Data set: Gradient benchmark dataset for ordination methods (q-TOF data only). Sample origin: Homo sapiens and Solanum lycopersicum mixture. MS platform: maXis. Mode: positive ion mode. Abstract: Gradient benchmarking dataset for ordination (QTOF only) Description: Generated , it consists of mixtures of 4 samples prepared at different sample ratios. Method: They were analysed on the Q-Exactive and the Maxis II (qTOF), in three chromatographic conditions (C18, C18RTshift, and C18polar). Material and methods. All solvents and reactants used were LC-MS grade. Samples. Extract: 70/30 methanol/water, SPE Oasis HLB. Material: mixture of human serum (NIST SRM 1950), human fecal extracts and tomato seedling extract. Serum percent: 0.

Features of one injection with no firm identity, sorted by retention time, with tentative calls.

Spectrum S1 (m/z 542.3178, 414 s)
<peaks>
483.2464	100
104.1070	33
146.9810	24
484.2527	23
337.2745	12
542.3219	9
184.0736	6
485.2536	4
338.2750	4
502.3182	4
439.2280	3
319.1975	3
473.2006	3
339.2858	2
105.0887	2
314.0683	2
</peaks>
Ion C26H50NNaO7P+, likely [M+Na]+ of C26H50NO7P; structure open.
Peak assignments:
- 104.1070: C5H14NO+
- 146.9810: C2H5NaO4P+
- 337.2745: C21H37O3+
- 483.2464: C23H41NaO7P+ (loss of C3H9N)
- 542.3219: precursor

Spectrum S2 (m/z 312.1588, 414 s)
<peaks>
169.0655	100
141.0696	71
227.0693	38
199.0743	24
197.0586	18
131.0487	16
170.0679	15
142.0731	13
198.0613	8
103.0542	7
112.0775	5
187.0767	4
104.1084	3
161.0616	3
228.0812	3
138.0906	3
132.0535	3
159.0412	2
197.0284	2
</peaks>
Low-mass fragments fit 141.0696 C11H9+, 103.0542 C8H7+. Formula: undetermined. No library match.

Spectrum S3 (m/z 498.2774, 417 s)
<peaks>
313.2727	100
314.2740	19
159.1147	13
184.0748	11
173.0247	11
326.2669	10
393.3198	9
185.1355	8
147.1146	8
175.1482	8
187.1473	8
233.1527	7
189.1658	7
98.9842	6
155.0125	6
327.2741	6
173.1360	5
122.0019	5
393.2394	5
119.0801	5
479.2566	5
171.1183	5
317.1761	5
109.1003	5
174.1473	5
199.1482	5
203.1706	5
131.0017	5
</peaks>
Tentatively the lipid LPS 16:0 (C22H44NO9P, [M+H]+). This scan alone may not settle the call.
Peak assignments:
- 98.9842: H4O4P+
- 109.1003: C8H13+
- 175.1482: C13H19+
- 184.0748: C12H10NO+
- 187.1473: C14H19+
- 199.1482: C15H19+
- 233.1527: C15H21O2+
- 313.2727: C19H37O3+
- 393.2394: C19H38O6P+
- 393.3198: C21H45O6+

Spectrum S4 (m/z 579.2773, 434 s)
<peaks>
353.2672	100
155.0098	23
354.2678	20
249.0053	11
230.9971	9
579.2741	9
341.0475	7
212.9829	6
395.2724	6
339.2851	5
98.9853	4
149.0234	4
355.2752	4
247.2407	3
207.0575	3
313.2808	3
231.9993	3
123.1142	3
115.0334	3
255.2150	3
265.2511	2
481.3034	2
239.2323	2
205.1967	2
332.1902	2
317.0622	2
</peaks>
Tentatively the lipid SQMG 16:0 (C25H48O11S, [M+Na]+).
Peak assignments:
- 230.9971: C4H7O11+
- 249.0053: C8H9O7S+
- 339.2851: C19H40NaO3+
- 353.2672: C21H37O4+
- 579.2741: precursor

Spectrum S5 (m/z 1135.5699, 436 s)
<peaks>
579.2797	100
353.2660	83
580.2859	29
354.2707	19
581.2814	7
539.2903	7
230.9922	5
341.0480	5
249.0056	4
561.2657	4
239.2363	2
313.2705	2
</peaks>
Best ion formula, uncertain: C50H96NaO22S2+. Much of the strong signal is not assigned to this ion.

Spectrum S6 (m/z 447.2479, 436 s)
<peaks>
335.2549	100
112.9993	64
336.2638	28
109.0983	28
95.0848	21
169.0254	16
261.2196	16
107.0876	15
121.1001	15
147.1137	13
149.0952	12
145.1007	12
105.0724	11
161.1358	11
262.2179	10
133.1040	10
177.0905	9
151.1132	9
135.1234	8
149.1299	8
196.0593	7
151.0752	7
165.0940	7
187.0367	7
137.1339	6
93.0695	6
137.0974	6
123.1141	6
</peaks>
Composition C22H40O7P+; not identified further. This scan alone may not settle the call.

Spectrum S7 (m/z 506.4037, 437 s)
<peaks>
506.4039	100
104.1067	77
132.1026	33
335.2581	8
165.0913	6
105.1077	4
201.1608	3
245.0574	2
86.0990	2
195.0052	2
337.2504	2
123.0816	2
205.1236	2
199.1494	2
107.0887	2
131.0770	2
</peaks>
Low-mass fragments fit 165.0913 C10H13O2+, 104.1067 C5H14NO+. Possible markers: 104.1067 (choline). Formula: undetermined. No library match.

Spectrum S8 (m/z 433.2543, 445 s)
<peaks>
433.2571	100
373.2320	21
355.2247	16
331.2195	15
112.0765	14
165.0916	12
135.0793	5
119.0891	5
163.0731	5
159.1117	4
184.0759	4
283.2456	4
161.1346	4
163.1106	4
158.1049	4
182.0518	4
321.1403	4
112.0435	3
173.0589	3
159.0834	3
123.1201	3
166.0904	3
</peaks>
Best ion formula, uncertain: C23H38NaO6+. This scan alone may not settle the call.

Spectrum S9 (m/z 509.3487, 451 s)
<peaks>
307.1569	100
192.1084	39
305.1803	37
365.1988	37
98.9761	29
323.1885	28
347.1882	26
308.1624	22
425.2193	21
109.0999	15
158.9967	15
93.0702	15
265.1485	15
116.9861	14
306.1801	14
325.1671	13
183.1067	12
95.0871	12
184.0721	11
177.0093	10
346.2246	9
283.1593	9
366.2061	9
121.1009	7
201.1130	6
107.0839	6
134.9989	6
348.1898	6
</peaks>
Low-mass fragments fit 121.1009 C9H13+, 93.0702 C7H9+. Formula: undetermined. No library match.

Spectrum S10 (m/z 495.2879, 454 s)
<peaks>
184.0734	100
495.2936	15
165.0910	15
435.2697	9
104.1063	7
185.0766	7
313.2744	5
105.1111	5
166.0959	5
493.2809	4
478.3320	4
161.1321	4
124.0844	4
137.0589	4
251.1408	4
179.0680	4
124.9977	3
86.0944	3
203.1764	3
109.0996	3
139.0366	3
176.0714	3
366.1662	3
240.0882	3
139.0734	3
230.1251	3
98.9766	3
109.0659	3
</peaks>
Low-mass fragments fit 165.0910 C10H13O2+, 104.1063 C5H14NO+. Formula: undetermined. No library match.

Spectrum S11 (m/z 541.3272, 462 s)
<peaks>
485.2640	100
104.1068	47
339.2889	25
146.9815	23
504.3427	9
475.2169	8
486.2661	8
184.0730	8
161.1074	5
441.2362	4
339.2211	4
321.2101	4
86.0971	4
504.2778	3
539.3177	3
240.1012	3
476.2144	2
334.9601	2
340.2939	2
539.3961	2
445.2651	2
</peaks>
Low-mass fragments fit 161.1074 C10H13N2+, 104.1068 C5H14NO+. Possible markers: 104.1068 (choline). Formula: undetermined. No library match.

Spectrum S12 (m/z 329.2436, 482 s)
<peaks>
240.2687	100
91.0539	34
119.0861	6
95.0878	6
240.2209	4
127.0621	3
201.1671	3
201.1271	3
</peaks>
Best ion formula, uncertain: C20H34NaO2+. Another ion of the same compound would help confirm this. Much of the strong signal is not assigned to this ion.

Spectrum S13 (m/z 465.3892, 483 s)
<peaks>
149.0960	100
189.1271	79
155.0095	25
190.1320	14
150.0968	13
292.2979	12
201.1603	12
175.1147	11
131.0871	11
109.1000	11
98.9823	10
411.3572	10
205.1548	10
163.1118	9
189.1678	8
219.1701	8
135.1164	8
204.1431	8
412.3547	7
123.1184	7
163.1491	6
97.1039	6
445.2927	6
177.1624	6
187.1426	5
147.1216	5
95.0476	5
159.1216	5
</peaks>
Best ion formula, uncertain: C29H53O4+. This scan alone may not settle the call.
Peak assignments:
- 109.1000: C8H13+
- 135.1164: C10H15+
- 149.0960: C10H13O+
- 163.1118: C11H15O+
- 189.1271: C13H17O+

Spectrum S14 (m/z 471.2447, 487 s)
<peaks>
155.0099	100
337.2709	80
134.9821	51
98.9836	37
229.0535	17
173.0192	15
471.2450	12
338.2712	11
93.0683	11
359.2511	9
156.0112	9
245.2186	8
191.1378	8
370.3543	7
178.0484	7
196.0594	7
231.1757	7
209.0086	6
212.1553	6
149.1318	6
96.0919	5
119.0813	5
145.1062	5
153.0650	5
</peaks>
Tentatively CCCCCC=CCC=CCCCCCCCC(=O)OCC(O)COP(=O)(O)OC or a related isomer (C22H41O7P, [M+Na]+).
Peak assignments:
- 134.9821: CH5NaO4P+
- 149.1318: C11H17+
- 337.2709: C19H38NaO3+
- 471.2450: precursor
Candidates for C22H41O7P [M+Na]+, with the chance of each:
- CCCCCC=CCC=CCCCCCCCC(=O)OCC(O)COP(=O)(O)OC (58%)
- CCCCCC=CCC=CCCCCCCCC(=O)OC(CO)COP(=O)(O)OC (in silico) (4%)
- other (38%)

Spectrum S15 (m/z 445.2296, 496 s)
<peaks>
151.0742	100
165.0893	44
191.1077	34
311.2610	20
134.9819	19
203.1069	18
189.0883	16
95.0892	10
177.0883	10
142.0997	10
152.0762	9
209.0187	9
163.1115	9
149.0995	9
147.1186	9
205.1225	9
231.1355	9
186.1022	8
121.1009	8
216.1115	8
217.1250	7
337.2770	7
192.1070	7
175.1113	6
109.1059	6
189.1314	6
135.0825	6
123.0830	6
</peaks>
Low-mass fragments fit 163.1115 C11H15O+, 121.1009 C9H13+. Formula: undetermined. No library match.

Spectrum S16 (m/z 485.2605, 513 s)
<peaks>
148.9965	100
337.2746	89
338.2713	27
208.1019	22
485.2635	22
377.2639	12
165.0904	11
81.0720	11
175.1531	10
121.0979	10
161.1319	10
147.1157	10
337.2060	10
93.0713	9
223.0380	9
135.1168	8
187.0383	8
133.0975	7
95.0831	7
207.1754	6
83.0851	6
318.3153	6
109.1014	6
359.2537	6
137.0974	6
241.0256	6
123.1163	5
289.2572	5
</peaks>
Tentatively CCCCCC=CCC=CCCCCCCCC(=O)OCC(O)COP(=O)(O)OCC or a related isomer (C23H43O7P, [M+Na]+).

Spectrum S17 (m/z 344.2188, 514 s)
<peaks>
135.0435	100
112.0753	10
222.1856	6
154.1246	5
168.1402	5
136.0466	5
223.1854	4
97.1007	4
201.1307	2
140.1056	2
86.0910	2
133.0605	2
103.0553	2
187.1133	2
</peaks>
Low-mass fragments fit 112.0753 C6H10NO+. Formula candidates: C21H30NO3+, score 0.42. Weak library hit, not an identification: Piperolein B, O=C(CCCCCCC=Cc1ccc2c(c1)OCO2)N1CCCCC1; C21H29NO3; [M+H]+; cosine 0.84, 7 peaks.

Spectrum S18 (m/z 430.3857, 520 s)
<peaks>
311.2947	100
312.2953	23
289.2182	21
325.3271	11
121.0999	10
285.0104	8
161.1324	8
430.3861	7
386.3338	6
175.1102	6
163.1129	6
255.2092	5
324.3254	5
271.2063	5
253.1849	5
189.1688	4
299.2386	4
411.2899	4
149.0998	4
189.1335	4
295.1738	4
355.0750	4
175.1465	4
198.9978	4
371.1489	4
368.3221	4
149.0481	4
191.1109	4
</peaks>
Best ion formula, uncertain: C25H52NO4+.
Peak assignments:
- 161.1324: C12H17+
- 311.2947: C20H39O2+
- 324.3254: C21H42NO+
- 430.3861: precursor

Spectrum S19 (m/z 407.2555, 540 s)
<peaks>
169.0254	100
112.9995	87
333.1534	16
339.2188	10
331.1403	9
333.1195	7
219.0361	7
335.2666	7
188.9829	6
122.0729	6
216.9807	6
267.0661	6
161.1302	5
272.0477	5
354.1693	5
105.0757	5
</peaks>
Best ion formula, uncertain: C20H40O6P+. This scan alone may not settle the call.
Peak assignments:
- 112.9995: CH6O4P+
- 169.0254: C4H10O5P+
Candidates, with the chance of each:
- CCCCCCCCCCCCCCCC(=O)OCC1COP(=O)(OC)O1 as [M+H]+ (in silico) (10%)
- CCCCCCCCCCCCCCCC(=O)OCC(O)COP(=O)(O)OC as [M+H-H2O]+ (5%)
- other (85%)
